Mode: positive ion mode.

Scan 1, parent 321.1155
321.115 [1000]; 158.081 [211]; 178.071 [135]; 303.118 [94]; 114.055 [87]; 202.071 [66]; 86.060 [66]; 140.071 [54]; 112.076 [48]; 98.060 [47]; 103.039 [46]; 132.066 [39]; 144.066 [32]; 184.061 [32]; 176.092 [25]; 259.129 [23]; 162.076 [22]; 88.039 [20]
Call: By mass alone: 158.081 C7H12NO3+, 144.066 C6H10NO3+, 140.071 C7H10NO2+, 132.066 C5H10NO3+, 114.055 C5H8NO2+, 112.076 C6H10NO+, 103.039 C4H7O3+, 98.060 C5H8NO+, 88.039 C3H6NO2+, 86.060 C4H8NO+. No formula scored well. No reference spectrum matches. RT = 1.7 min

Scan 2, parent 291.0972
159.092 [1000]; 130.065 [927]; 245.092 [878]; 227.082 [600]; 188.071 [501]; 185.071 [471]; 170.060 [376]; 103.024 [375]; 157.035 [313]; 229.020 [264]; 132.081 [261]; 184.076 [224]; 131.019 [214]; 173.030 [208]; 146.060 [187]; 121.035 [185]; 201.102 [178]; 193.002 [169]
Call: [M+H]+ of C14H14N2O5; probably Malonyltryptophan, O=C(O)CC(=O)NC(Cc1c[nH]c2ccccc12)C(=O)O or a near isomer. Likely class: Carboxylic acids and derivatives. RT = 2.5 min.
Peak formulas, by exact mass: 130.065 C9H8N+ (loss of C5H7NO5); 132.081 C9H10N+ (loss of C5H5NO5); 146.060 C9H8NO+ (loss of C5H7NO4); 159.092 C10H11N2+ (loss of C4H4O5); 170.060 C11H8NO+ (loss of C3H7NO4); 184.076 C12H10NO+ (loss of C2H5NO4); 185.071 C11H9N2O+ (loss of C3H6O4); 188.071 C11H10NO2+ (loss of C3H5NO3); 201.102 C12H13N2O+ (loss of C2H2O4); 227.082 C13H11N2O2+ (loss of CH2O2 + H2O); 245.092 C13H13N2O3+ (loss of CH2O2)
Ranked candidates for C14H14N2O5 [M+H]+: 0.33 Malonyltryptophan, O=C(O)CC(=O)NC(Cc1c[nH]c2ccccc12)C(=O)O; 0.67 something else

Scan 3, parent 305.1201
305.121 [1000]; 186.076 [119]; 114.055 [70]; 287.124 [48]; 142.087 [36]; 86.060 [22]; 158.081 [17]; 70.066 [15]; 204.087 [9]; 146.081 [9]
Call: By mass alone: 158.081 C7H12NO3+, 86.060 C4H8NO+, 70.066 C4H8N+. No formula scored well. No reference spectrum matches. RT = 1.8 min

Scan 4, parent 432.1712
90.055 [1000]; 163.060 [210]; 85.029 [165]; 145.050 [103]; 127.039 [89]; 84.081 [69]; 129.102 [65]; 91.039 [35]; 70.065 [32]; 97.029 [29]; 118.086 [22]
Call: Best ion formula, uncertain: C15H30NO13+. RT = 1.1 min.
Peak formulas, by exact mass: 85.029 C4H5O2+; 127.039 C6H7O3+; 145.050 C6H9O4+; 163.060 C6H11O5+

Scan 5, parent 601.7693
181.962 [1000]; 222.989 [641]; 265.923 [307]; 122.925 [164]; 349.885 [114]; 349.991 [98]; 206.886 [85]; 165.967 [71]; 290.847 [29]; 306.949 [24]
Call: Likely inorganic or metal-containing ion. RT = 1.1 min

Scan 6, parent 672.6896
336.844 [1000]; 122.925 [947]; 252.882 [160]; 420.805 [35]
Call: Likely inorganic or metal-containing ion. RT = 0.9 min

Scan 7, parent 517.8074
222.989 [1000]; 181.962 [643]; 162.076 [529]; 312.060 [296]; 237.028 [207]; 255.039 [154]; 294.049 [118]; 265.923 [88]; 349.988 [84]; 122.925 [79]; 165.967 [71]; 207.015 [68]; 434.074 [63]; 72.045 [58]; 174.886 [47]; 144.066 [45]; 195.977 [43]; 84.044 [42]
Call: By mass alone: 162.076 C6H12NO4+, 72.045 C3H6NO+. No formula scored well. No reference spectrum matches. RT = 1.1 min

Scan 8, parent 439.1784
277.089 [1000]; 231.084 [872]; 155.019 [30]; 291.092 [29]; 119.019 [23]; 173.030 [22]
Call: Ranked ion formulas (unconfirmed): C16H32NaO12+ 0.43. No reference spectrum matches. RT = 1.4 min

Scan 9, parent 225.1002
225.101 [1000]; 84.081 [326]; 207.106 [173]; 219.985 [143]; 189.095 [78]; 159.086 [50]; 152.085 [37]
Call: Ion formula C9H18KN2O2+; adduct and structure open. This ion alone may not settle the call. RT = 1.0 min

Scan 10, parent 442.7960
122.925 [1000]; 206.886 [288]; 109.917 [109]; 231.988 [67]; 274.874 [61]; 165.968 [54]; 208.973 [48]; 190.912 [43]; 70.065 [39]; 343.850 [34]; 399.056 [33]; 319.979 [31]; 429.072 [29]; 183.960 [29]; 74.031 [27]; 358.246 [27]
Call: Likely inorganic or metal-containing ion. RT = 1.1 min

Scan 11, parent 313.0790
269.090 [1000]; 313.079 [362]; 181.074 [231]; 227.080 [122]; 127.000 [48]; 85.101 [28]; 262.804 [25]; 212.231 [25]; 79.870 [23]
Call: [M+Na]+ of C14H14N2O5; probably Malonyltryptophan, O=C(O)CC(=O)NC(Cc1c[nH]c2ccccc12)C(=O)O or a near isomer. RT = 0.6 min.
Peak formulas, by exact mass: 127.000 C3H4NaO4+ (loss of C11H10N2O); 181.074 C10H10N2Na+ (loss of C4H4O5); 227.080 C11H12N2NaO2+ (loss of C3H2O3); 269.090 C13H14N2NaO3+ (loss of CO2); 313.079 C14H14N2NaO5+ precursor
Ranked candidates for C14H14N2O5 [M+Na]+: 0.31 Malonyltryptophan, O=C(O)CC(=O)NC(Cc1c[nH]c2ccccc12)C(=O)O; 0.69 something else

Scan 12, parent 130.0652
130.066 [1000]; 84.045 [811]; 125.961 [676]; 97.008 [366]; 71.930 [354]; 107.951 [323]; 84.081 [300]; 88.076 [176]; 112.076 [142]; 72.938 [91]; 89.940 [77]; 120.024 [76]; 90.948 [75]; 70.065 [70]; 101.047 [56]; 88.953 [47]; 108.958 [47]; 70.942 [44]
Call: Best ion formula, uncertain: C9H8N+. May be an in-source fragment. Some main peaks are unassigned, so the spectrum may be mixed. RT = 0.7 min

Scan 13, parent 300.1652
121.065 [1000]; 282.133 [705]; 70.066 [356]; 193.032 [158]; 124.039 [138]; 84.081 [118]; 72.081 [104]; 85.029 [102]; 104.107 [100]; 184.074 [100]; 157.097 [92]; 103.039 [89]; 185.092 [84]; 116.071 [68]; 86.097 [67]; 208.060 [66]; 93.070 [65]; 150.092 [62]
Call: By mass alone: 157.097 C7H13N2O2+, 150.092 C9H12NO+, 104.107 C5H14NO+, 93.070 C7H9+, 86.097 C5H12N+, 85.029 C4H5O2+, 84.081 C5H10N+, 72.081 C4H10N+, 70.066 C4H8N+. No formula scored well. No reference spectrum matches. RT = 1.2 min

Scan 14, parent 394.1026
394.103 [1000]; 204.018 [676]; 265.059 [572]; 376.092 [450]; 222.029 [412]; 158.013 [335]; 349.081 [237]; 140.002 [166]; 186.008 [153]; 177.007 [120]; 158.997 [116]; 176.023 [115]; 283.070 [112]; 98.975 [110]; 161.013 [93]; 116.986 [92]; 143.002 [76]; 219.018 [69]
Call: Likely metal adduct ion. RT = 1.4 min

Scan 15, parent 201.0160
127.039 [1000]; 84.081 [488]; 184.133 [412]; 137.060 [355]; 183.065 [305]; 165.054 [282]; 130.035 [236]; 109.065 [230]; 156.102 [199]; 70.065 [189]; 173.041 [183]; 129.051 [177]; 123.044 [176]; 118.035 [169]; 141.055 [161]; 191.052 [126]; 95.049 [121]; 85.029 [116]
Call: No formula scored well. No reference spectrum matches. RT = 1.0 min

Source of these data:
Organism listed for the study: Solanum lycopersicum
MS platform: Q Exactive
Method: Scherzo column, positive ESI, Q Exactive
Extract: methanol-water (1:1)
Material: soil
Title: Tomato Endophyte Positive Mode
Repository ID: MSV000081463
